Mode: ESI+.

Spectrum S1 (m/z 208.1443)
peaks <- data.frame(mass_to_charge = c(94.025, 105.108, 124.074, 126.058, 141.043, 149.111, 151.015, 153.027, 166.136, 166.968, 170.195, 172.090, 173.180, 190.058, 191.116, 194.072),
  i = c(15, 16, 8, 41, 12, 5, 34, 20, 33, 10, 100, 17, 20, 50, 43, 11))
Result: Best ion formula, uncertain: C11H18N3O+. A better scan would help confirm this. Much of the strong signal is not assigned to this ion. RT = 7.8 min

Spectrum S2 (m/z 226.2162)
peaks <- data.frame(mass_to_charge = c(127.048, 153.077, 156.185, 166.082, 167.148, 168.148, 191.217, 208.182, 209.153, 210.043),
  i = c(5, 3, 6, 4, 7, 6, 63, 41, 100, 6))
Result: Ion formula C14H28NO+; adduct and structure open. A better scan would help confirm this. Much of the strong signal is not assigned to this ion. RT = 8.0 min

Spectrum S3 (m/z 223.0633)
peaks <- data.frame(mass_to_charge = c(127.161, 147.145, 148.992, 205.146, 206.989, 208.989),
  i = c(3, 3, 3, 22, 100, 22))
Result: Likely siloxane background ion. A better scan would help confirm this. (p = 0.93). RT = 8.2 min

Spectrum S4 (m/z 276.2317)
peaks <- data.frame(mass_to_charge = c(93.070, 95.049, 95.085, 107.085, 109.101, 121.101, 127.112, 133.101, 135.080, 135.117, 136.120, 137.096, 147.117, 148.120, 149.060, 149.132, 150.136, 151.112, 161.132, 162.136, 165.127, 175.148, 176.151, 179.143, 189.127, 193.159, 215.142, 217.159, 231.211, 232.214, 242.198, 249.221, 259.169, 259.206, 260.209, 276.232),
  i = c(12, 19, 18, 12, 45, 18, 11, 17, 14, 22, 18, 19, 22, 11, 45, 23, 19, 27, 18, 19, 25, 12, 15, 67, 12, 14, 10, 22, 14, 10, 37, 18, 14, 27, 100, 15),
  annotation = c("C7H9+", "C6H7O+", "C7H11+", "C8H11+", "C8H13+", "C9H13+", "C8H15O+", "C10H13+", "C9H11O+", "C10H15+", NA, "C9H13O+", "C11H15+", NA, NA, "C11H17+", NA, "C10H15O+", "C12H17+", NA, "C11H17O+", "C13H19+", NA, "C12H19O+ (loss of C6H11N)", "C13H17O+ (loss of C5H13N)", "C13H21O+ (loss of C5H9N)", NA, "C15H21O+ (loss of C3H9N)", "C17H27+ (loss of CH3NO)", NA, NA, "C17H29O+ (loss of HCN)", NA, "C18H27O+ (loss of NH3)", NA, "C18H30NO+ precursor"))
Result: Ion formula C18H30NO+; adduct and structure open. A better scan would help confirm this. (p = 0.95). RT = 8.5 min

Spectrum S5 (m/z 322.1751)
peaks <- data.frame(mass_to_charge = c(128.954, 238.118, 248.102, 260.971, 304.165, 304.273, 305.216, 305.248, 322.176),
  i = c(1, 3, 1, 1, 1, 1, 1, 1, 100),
  annotation = c(NA, "C11H16N3O3+ (loss of C5H8O)", "C12H14N3O3+ (loss of C4H10O)", NA, "C16H22N3O3+ (loss of H2O)", NA, NA, NA, "C16H24N3O4+ precursor"))
Result: C16H24N3O4+; most likely C16H23N3O4 as [M+H]+. No structure assigned. A better scan would help confirm this. (p = 0.76). RT = 8.6 min.
Candidates for C16H23N3O4 [M+H]+, with the chance of each: 1-[4-(4-methoxy-2-nitrophenyl)piperazin-1-yl]pentan-1-one, CCCCC(=O)N1CCN(c2ccc(OC)cc2[N+](=O)[O-])CC1 12% | Cn1c(CCCC(=O)O)nc2cc(N(CCO)CCO)ccc21 10% | O=C(NCC1OCC(NC2CCOCC2)C1O)c1ccncc1 4% | none of these 74%

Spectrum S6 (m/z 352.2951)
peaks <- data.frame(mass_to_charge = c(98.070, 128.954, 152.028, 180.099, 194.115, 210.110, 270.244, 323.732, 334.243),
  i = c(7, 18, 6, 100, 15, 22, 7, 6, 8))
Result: Best ion formula, uncertain: C20H38N3O2+. A better scan would help confirm this. RT = 8.6 min

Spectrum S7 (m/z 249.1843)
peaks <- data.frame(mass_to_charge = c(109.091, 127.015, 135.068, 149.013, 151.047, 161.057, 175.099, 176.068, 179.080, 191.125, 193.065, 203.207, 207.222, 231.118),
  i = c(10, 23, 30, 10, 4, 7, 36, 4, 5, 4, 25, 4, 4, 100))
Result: Ion formula C16H25O2+; adduct and structure open. A better scan would help confirm this. Much of the strong signal is not assigned to this ion. RT = 8.8 min

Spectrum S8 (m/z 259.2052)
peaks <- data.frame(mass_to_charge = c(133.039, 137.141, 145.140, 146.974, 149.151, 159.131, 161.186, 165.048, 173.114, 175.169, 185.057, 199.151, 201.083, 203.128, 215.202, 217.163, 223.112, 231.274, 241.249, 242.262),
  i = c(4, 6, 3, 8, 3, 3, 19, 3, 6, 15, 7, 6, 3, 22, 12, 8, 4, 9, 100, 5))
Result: Ion formula C18H27O+; adduct and structure open. A better scan would help confirm this. Much of the strong signal is not assigned to this ion. RT = 8.8 min

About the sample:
Species: Homo sapiens
Acquired on: LTQ Orbitrap Velos
Method: lipidomics, positive mode
Time: 7 hours
Treatment: MERS-CoV delta35 mutant infection
Material: Calu-3 2B4 cells
Study: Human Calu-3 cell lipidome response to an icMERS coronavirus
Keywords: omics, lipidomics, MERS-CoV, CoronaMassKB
